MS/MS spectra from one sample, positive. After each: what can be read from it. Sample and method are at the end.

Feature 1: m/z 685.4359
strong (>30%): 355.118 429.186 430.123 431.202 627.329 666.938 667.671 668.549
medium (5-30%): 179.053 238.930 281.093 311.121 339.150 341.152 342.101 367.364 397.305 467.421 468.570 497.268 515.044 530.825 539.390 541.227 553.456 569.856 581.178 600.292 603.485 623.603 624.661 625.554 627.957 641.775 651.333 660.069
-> Best ion formula, uncertain: C42H63NaO4P+. This ion alone may not settle the call. RT 83.6 min.

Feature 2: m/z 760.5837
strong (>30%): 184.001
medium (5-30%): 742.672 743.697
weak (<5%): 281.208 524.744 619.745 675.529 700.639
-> Composition C42H83NO8P+; not identified further. This scan alone may not settle the call. RT 83.7 min.

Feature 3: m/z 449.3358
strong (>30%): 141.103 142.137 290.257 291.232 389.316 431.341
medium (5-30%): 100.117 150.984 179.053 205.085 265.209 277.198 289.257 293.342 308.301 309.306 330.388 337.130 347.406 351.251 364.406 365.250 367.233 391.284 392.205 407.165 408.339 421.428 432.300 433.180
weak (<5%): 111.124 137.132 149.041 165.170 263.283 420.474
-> Best ion formula, uncertain: C26H45N2O4+. RT 83.7 min.

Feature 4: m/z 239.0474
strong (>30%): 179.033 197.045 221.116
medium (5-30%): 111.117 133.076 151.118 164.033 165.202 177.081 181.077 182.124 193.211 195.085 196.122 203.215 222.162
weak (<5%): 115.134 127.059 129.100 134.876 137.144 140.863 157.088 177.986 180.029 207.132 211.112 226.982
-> Likely inorganic or metal-containing ion. This scan alone may not settle the call. RT 83.8 min.

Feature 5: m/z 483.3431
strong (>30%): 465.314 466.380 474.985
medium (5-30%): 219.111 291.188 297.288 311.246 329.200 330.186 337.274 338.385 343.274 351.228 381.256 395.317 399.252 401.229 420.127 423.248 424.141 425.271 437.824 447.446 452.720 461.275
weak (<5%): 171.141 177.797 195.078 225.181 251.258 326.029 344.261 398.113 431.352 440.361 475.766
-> Best ion formula, uncertain: C29H48NaO4+. This ion alone may not settle the call. RT 83.8 min.

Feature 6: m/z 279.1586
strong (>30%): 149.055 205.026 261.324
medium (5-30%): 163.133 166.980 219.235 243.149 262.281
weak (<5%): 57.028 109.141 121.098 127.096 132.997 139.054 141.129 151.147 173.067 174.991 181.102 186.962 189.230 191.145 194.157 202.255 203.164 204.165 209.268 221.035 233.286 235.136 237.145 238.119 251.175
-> Composition C16H23O4+; not identified further. This scan alone may not settle the call. Much of the strong signal is not assigned to this ion. RT 83.8 min.

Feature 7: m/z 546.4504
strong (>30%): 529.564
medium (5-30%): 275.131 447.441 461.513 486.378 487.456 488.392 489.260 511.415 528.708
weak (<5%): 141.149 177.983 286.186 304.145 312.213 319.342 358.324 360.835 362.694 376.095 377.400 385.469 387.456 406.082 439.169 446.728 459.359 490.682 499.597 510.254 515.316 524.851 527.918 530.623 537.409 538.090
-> Best ion formula, uncertain: C34H60NO4+. This scan alone may not settle the call. Much of the strong signal is not assigned to this ion. RT 83.9 min.

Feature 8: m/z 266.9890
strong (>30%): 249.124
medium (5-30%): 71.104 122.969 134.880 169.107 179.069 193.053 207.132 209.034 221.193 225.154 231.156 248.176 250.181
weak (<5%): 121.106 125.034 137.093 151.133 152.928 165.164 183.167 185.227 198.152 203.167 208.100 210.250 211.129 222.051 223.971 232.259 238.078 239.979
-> Likely inorganic or metal-containing ion. This scan alone may not settle the call. RT 84.0 min.

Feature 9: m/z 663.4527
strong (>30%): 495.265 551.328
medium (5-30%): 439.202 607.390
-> [M+H]+ of C42H63O4P; best candidate, uncertain: Tris(2,4-di-tert-butylphenyl)phosphate, CC(C)(C)c1ccc(OP(=O)(Oc2ccc(C(C)(C)C)cc2C(C)(C)C)Oc2ccc(C(C)(C)C)cc2C(C)(C)C)c(C(C)(C)C)c1. Likely class: Organic phosphoric acids and derivatives. RT 84.0 min.
Peak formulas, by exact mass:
- m/z 607.390 C38H56O4P+ (loss of C4H8)
- m/z 551.328 C34H48O4P+ (loss of C8H16)
- m/z 495.265 C30H40O4P+ (loss of C12H24)
- m/z 439.202 C26H32O4P+
Structure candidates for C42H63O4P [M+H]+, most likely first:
- Tris(2,4-di-tert-butylphenyl)phosphate, CC(C)(C)c1ccc(OP(=O)(Oc2ccc(C(C)(C)C)cc2C(C)(C)C)Oc2ccc(C(C)(C)C)cc2C(C)(C)C)c(C(C)(C)C)c1: 0.54
- tris(3,5-ditert-butylphenyl) phosphate, CC(C)(C)c1cc(OP(=O)(Oc2cc(C(C)(C)C)cc(C(C)(C)C)c2)Oc2cc(C(C)(C)C)cc(C(C)(C)C)c2)cc(C(C)(C)C)c1: 0.04
- not listed: 0.42

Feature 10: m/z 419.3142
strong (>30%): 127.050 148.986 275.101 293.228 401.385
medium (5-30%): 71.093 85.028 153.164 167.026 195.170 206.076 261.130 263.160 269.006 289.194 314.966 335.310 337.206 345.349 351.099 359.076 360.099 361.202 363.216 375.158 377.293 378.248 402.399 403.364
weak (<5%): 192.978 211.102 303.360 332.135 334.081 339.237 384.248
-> Composition C26H43O4+; not identified further. This scan alone may not settle the call. Much of the strong signal is not assigned to this ion. RT 84.0 min.

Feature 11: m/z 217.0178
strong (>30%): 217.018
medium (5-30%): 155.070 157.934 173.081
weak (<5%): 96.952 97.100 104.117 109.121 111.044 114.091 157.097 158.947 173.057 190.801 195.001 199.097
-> By mass alone: 111.044 C6H7O2+. RT 84.1 min.

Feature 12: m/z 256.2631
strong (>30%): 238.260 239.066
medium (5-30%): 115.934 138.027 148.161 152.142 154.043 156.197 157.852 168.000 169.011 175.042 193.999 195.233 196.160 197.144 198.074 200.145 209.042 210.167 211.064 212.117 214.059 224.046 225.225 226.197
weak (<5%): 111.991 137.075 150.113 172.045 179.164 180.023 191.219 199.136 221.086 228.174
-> Best ion formula, uncertain: C16H34NO+. This scan alone may not settle the call. Much of the strong signal is not assigned to this ion. RT 84.1 min.

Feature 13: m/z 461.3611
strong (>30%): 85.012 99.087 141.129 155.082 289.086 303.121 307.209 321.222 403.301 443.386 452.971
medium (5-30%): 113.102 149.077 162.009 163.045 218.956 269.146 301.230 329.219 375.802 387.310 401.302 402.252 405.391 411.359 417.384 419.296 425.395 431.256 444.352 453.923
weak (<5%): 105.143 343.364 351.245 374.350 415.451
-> Best ion formula, uncertain: C29H49O4+. This scan alone may not settle the call. Much of the strong signal is not assigned to this ion. RT 84.2 min.

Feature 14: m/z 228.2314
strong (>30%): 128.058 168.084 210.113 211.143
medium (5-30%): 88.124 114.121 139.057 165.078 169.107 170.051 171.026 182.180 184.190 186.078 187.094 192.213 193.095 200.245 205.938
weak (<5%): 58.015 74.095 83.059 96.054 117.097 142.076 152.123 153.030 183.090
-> Best ion formula, uncertain: C14H30NO+. Much of the strong signal is not assigned to this ion. RT 84.3 min.

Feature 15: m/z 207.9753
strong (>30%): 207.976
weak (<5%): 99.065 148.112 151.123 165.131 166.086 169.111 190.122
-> Not annotated. RT 84.3 min.

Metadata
Organism: Homo sapiens
MS platform: LTQ Orbitrap Velos
This injection: material: Calu-3 2B4 cells; time: 12 hours; method: lipidomics, positive mode; treatment: MERS-CoV delta4b mutant infection
Dataset: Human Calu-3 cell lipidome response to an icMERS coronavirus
